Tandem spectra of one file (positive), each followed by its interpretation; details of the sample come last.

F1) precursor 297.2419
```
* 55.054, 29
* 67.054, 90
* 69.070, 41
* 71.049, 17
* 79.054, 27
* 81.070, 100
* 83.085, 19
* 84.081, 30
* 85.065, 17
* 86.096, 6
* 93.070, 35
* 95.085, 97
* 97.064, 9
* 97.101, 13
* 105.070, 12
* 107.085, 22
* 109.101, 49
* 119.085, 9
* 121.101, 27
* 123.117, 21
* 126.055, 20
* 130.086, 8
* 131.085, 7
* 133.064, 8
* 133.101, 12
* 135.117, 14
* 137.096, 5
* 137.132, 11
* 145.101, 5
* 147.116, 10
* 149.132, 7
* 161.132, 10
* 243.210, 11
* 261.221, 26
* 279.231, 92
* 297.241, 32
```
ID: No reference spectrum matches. No confident formula. Mass differences fit H2O to 279.231, 2 H2O to 261.221, 3 H2O to 243.210. Fragments with one fitting formula: 149.132 C11H17+, 137.132 C10H17+, 137.096 C9H13O+, 135.117 C10H15+, 123.117 C9H15+, 121.101 C9H13+, 109.101 C8H13+, 107.085 C8H11+, 97.101 C7H13+, 97.064 C6H9O+, 95.085 C7H11+, 93.070 C7H9+, 86.096 C5H12N+, 85.065 C5H9O+, 84.081 C5H10N+, 83.085 C6H11+, 81.070 C6H9+, 79.054 C6H7+, 71.049 C4H7O+, 69.070 C5H9+, 67.054 C5H7+, 55.054 C4H7+. Eluted at 387 s.

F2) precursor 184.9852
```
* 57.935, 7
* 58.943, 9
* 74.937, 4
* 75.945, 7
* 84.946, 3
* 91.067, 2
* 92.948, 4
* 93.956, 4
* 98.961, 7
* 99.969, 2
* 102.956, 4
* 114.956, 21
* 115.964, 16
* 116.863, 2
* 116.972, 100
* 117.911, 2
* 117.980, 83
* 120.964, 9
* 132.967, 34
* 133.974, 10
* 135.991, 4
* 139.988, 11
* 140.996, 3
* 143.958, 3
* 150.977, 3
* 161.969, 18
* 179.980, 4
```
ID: Reads as inorganic or metal-containing ion. (p = 0.80). Eluted at 381 s.

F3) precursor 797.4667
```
* 61.028, 22 <C2H5O2+>
* 67.054, 16 <C5H7+>
* 81.070, 35 <C6H9+>
* 85.028, 48 <C4H5O2+>
* 91.039, 26 <C3H7O3+>
* 93.070, 27 <C7H9+>
* 95.013, 34 <C5H3O2+>
* 95.085, 66 <C7H11+>
* 97.028, 19 <C5H5O2+>
* 105.070, 22 <C8H9+>
* 107.085, 42 <C8H11+>
* 109.101, 39 <C8H13+>
* 119.085, 35 <C9H11+>
* 121.101, 32 <C9H13+>
* 123.117, 16 <C9H15+>
* 133.101, 32 <C10H13+>
* 135.116, 27 <C10H15+>
* 141.018, 100 <C6H5O4+>
* 145.049, 15 <C6H9O4+>
* 147.117, 23 <C11H15+>
* 149.132, 23 <C11H17+>
* 159.028, 20 <C6H7O5+>
* 161.132, 21 <C12H17+>
* 163.059, 21 <C6H11O5+>
* 163.148, 20 <C12H19+>
* 175.148, 24 <C13H19+>
* 177.164, 21 <C13H21+>
* 189.163, 21 <C14H21+>
* 201.164, 16 <C15H21+>
* 203.179, 31 <C15H23+>
* 215.179, 17 <C16H23+>
* 217.195, 18 <C16H25+>
* 229.194, 18 <C17H25+>
* 423.361, 85 <C30H47O+>
* 441.371, 81 <C30H49O2+>
* 599.393, 17 <C36H55O7+ loss of C6H14O7>
```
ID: [M+H]+ of C42H68O14; a weak lead is Soyasaponin III, CC1(C)CC(O)C2(C)CCC3(C)C(=CCC4C5(C)CCC(OC6OC(C(=O)O)C(O)C(O)C6OC6OC(CO)C(O)C(O)C6O)C(C)(CO)C5CCC43C)C2C1 or something close to it. (p = 0.52). Eluted at 373 s.
Candidates for C42H68O14 [M+H]+, with the chance of each: Soyasaponin III, CC1(C)CC(O)C2(C)CCC3(C)C(=CCC4C5(C)CCC(OC6OC(C(=O)O)C(O)C(O)C6OC6OC(CO)C(O)C(O)C6O)C(C)(CO)C5CCC43C)C2C1, p=0.29 | not listed, p=0.71

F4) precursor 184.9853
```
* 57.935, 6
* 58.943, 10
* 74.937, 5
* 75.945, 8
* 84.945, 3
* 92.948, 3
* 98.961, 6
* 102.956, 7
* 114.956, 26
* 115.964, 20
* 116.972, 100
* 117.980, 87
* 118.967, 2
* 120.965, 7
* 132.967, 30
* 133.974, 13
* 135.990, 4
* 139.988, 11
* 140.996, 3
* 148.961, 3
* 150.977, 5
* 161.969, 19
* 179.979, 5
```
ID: Reads as inorganic or metal-containing ion. (p = 0.80). Eluted at 377 s.

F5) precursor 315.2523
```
* 55.054, 25 <C4H7+>
* 57.070, 6 <C4H9+>
* 67.054, 66 <C5H7+>
* 69.070, 42 <C5H9+>
* 71.049, 11 <C4H7O+>
* 79.054, 26 <C6H7+>
* 81.070, 95 <C6H9+>
* 83.049, 6 <C5H7O+>
* 83.085, 13 <C6H11+>
* 85.065, 8 <C5H9O+>
* 93.070, 33 <C7H9+>
* 95.085, 91 <C7H11+>
* 97.065, 11 <C6H9O+>
* 97.101, 14 <C7H13+>
* 105.070, 9 <C8H9+>
* 107.085, 21 <C8H11+>
* 109.101, 45 <C8H13+>
* 119.085, 8 <C9H11+ loss of C9H24O4>
* 121.101, 34 <C9H13+ loss of C9H22O4>
* 123.116, 24 <C9H15+ loss of C9H20O4>
* 131.085, 7 <C10H11+ loss of C8H24O4>
* 133.101, 8 <C10H13+ loss of C8H22O4>
* 135.117, 13 <C10H15+ loss of C8H20O4>
* 137.132, 9 <C10H17+ loss of C8H18O4>
* 139.112, 24 <C9H15O+ loss of C9H20O3>
* 145.101, 7 <C11H13+ loss of C7H22O4>
* 147.116, 9 <C11H15+ loss of C7H20O4>
* 161.132, 11 <C12H17+ loss of C6H18O4>
* 173.132, 5 <C13H17+ loss of C5H18O4>
* 179.143, 7
* 203.127, 25 <C10H19O4+ loss of C8H16>
* 243.210, 9 <C18H27+ loss of H8O4>
* 259.189, 11 <C14H27O4+ loss of C4H8>
* 261.221, 29 <C18H29O+ loss of 3 H2O>
* 279.231, 100 <C18H31O2+ loss of 2 H2O>
* 297.242, 27 <C18H33O3+ loss of H2O>
```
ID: A weak lead: FA 18:1;O2, C18H34O4, [M+H]+. (p = 0.55). Eluted at 384 s.

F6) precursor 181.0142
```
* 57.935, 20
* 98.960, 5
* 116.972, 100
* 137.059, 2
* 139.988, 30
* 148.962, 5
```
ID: Reads as inorganic or metal-containing ion. (p = 0.80). Eluted at 380 s.

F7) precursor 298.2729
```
* 55.054, 23 <C4H7+>
* 56.050, 7 <C3H6N+>
* 57.070, 6 <C4H9+>
* 67.054, 41 <C5H7+>
* 68.057, 7
* 69.070, 26 <C5H9+>
* 71.049, 4 <C4H7O+>
* 79.054, 18 <C6H7+>
* 81.070, 51 <C6H9+>
* 82.065, 7 <C5H8N+>
* 82.073, 12
* 83.085, 14 <C6H11+>
* 85.064, 4
* 86.060, 4 <C4H8NO+>
* 91.064, 4
* 93.070, 23 <C7H9+>
* 95.085, 39 <C7H11+>
* 96.089, 8
* 97.101, 7 <C7H13+>
* 105.070, 6 <C8H9+ loss of C10H27NO2>
* 107.085, 10 <C8H11+ loss of C10H25NO2>
* 109.101, 16 <C8H13+ loss of C10H23NO2>
* 110.105, 6
* 119.086, 5 <C9H11+ loss of C9H25NO2>
* 121.101, 10 <C9H13+ loss of C9H23NO2>
* 123.116, 6 <C9H15+ loss of C9H21NO2>
* 133.101, 5 <C10H13+ loss of C8H23NO2>
* 135.116, 6 <C10H15+ loss of C8H21NO2>
* 244.212, 4
* 250.252, 7 <C17H32N+ loss of CH4O2>
* 262.224, 6
* 262.251, 5
* 279.232, 6
* 280.234, 22
* 280.263, 100 <C18H34NO+ loss of H2O>
* 280.294, 5
```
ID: The ion is C18H36NO2+. (p = 0.97). Eluted at 387 s.

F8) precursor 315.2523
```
* 55.054, 38 <C4H7+>
* 57.070, 10 <C4H9+>
* 67.054, 66 <C5H7+>
* 69.070, 62 <C5H9+>
* 71.049, 8 <C4H7O+>
* 79.054, 27 <C6H7+>
* 81.070, 97 <C6H9+>
* 83.049, 12 <C5H7O+>
* 83.085, 13 <C6H11+>
* 85.065, 9 <C5H9O+>
* 93.070, 56 <C7H9+>
* 95.085, 80 <C7H11+>
* 97.065, 21 <C6H9O+>
* 97.101, 25 <C7H13+>
* 105.070, 8 <C8H9+>
* 107.085, 23 <C8H11+>
* 109.101, 39 <C8H13+>
* 111.117, 10 <C8H15+>
* 119.085, 7 <C9H11+ loss of C9H24O4>
* 121.101, 65 <C9H13+ loss of C9H22O4>
* 123.117, 19 <C9H15+ loss of C9H20O4>
* 131.085, 10 <C10H11+ loss of C8H24O4>
* 133.101, 8 <C10H13+ loss of C8H22O4>
* 135.117, 13 <C10H15+ loss of C8H20O4>
* 139.112, 58 <C9H15O+ loss of C9H20O3>
* 147.117, 8 <C11H15+ loss of C7H20O4>
* 149.096, 11 <C10H13O+ loss of C8H22O3>
* 149.132, 7 <C11H17+ loss of C7H18O4>
* 157.122, 8 <C9H17O2+ loss of C9H18O2>
* 161.132, 7 <C12H17+ loss of C6H18O4>
* 185.117, 9 <C10H17O3+ loss of C8H18O>
* 203.128, 100 <C10H19O4+ loss of C8H16>
* 259.190, 41 <C14H27O4+ loss of C4H8>
* 261.220, 23 <C18H29O+ loss of 3 H2O>
* 279.231, 86 <C18H31O2+ loss of 2 H2O>
* 297.242, 21 <C18H33O3+ loss of H2O>
```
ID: A weak lead: FA 18:1;O2, C18H34O4, [M+H]+. (p = 0.55). Eluted at 388 s.

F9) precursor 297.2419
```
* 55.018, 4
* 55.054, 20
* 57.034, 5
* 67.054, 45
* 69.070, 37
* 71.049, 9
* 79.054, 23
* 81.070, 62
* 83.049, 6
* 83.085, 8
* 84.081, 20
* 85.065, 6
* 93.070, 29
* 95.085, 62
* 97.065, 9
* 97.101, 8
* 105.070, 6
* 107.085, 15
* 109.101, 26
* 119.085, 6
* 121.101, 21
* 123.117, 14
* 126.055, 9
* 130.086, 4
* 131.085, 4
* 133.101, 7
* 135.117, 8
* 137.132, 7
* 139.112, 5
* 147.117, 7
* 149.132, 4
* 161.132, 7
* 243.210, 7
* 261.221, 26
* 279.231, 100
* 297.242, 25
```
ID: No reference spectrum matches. No confident formula. Mass differences fit H2O to 279.231, 2 H2O to 261.221. Fragments with one fitting formula: 137.132 C10H17+, 135.117 C10H15+, 123.117 C9H15+, 121.101 C9H13+, 109.101 C8H13+, 107.085 C8H11+, 97.101 C7H13+, 97.065 C6H9O+, 95.085 C7H11+, 93.070 C7H9+, 85.065 C5H9O+, 84.081 C5H10N+, 83.085 C6H11+, 83.049 C5H7O+, 81.070 C6H9+, 79.054 C6H7+, 71.049 C4H7O+, 69.070 C5H9+, 67.054 C5H7+, 57.034 C3H5O+, 55.054 C4H7+. Eluted at 380 s.

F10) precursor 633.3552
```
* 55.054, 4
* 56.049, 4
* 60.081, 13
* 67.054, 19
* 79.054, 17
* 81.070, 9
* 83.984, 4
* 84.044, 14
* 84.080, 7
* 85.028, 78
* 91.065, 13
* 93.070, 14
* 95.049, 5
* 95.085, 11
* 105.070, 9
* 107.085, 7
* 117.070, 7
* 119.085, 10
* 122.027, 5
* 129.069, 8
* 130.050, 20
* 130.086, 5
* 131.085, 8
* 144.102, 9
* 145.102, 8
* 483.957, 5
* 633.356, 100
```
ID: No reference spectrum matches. No confident formula. Fragments with one fitting formula: 144.102 C7H14NO2+, 131.085 C10H11+, 130.086 C6H12NO2+, 130.050 C5H8NO3+, 129.069 C10H9+, 119.085 C9H11+, 117.070 C9H9+, 107.085 C8H11+, 105.070 C8H9+, 95.085 C7H11+, 93.070 C7H9+, 85.028 C4H5O2+, 84.080 C5H10N+, 84.044 C4H6NO+, 81.070 C6H9+, 79.054 C6H7+, 67.054 C5H7+, 60.081 C3H10N+, 56.049 C3H6N+, 55.054 C4H7+. Eluted at 380 s.

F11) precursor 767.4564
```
* 69.070, 14 <C5H9+>
* 73.028, 22 <C3H5O2+>
* 81.070, 33 <C6H9+>
* 85.028, 22 <C4H5O2+>
* 93.070, 23 <C7H9+>
* 95.013, 28 <C5H3O2+>
* 95.085, 75 <C7H11+>
* 97.028, 17 <C5H5O2+>
* 105.070, 23 <C8H9+>
* 107.085, 46 <C8H11+>
* 109.101, 54 <C8H13+>
* 119.085, 35 <C9H11+>
* 121.101, 37 <C9H13+>
* 123.117, 20 <C9H15+>
* 133.101, 31 <C10H13+>
* 135.117, 27 <C10H15+>
* 141.018, 70 <C6H5O4+>
* 145.101, 15 <C11H13+>
* 147.117, 23 <C11H15+>
* 149.133, 25 <C11H17+>
* 159.029, 16 <C6H7O5+>
* 159.116, 17 <C12H15+>
* 161.132, 26 <C12H17+>
* 163.148, 20 <C12H19+>
* 175.148, 23 <C13H19+>
* 177.164, 20 <C13H21+>
* 189.163, 18 <C14H21+>
* 201.164, 19 <C15H21+>
* 203.179, 30 <C15H23+>
* 215.179, 16 <C16H23+>
* 217.195, 18 <C16H25+>
* 229.194, 23 <C17H25+>
* 247.205, 14 <C17H27O+>
* 423.361, 89 <C30H47O+>
* 441.372, 100 <C30H49O2+>
* 599.393, 18 <C36H55O7+ loss of C5H12O6>
```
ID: Likely Soyasaponin IV, CC1(C)CC(O)C2(C)CCC3(C)C(=CCC4C5(C)CCC(OC6OC(C(=O)O)C(O)C(O)C6OC6OCC(O)C(O)C6O)C(C)(CO)C5CCC43C)C2C1 or a close isomer (C41H66O13, [M+H]+). Likely class: Prenol lipids. (p = 0.90). Eluted at 374 s.
Candidates for C41H66O13 [M+H]+, with the chance of each: Soyasaponin IV, CC1(C)CC(O)C2(C)CCC3(C)C(=CCC4C5(C)CCC(OC6OC(C(=O)O)C(O)C(O)C6OC6OCC(O)C(O)C6O)C(C)(CO)C5CCC43C)C2C1, p=0.18 | not listed, p=0.82

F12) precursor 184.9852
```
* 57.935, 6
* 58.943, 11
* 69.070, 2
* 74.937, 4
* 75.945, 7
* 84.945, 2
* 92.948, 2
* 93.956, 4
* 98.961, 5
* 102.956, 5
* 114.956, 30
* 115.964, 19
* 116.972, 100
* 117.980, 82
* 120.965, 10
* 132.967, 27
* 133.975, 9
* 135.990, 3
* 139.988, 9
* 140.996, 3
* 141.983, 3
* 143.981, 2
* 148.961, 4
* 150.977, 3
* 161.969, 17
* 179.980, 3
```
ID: Reads as inorganic or metal-containing ion. (p = 0.80). Eluted at 385 s.

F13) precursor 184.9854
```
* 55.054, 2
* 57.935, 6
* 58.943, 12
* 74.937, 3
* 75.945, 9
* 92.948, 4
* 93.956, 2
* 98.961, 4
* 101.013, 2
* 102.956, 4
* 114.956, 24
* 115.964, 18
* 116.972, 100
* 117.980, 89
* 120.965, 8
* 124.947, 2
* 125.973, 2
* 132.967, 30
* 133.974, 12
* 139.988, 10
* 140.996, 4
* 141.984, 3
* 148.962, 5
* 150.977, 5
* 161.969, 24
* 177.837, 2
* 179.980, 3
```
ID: Reads as inorganic or metal-containing ion. (p = 0.80). Eluted at 373 s.

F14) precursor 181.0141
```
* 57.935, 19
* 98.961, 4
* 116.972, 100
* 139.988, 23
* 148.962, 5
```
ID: Reads as inorganic or metal-containing ion. (p = 0.80). Eluted at 387 s.

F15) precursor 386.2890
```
* 55.054, 16 <C4H7+>
* 57.003, 2
* 60.081, 18 <C3H10N+>
* 67.054, 28 <C5H7+>
* 69.066, 2
* 69.070, 6 <C5H9+>
* 79.054, 3 <C6H7+>
* 81.070, 26 <C6H9+>
* 83.085, 17 <C6H11+>
* 85.028, 18 <C4H5O2+>
* 85.065, 3 <C5H9O+>
* 93.070, 3 <C7H9+>
* 95.085, 61 <C7H11+>
* 97.101, 6 <C7H13+>
* 109.101, 48 <C8H13+>
* 123.117, 7 <C9H15+>
* 132.955, 3
* 144.102, 5 <C7H14NO2+>
* 165.163, 7 <C12H21+>
* 183.174, 13 <C12H23O+>
* 186.201, 3
* 386.289, 100 <C21H40NO5+ (precursor)>
```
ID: The ion is C21H40NO5+. Likely class: Fatty Acyls. (p = 1.00). Eluted at 368 s.

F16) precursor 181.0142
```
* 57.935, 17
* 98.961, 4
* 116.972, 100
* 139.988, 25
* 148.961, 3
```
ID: Reads as inorganic or metal-containing ion. (p = 0.80). Eluted at 376 s.

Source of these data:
Sample origin: Mus musculus
Instrument: Q Exactive
Study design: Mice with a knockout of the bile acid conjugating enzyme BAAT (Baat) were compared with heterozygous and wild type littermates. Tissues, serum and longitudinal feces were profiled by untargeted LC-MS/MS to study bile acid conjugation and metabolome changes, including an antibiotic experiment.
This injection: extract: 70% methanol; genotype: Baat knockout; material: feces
Title: BAAT knockout mouse metabolome
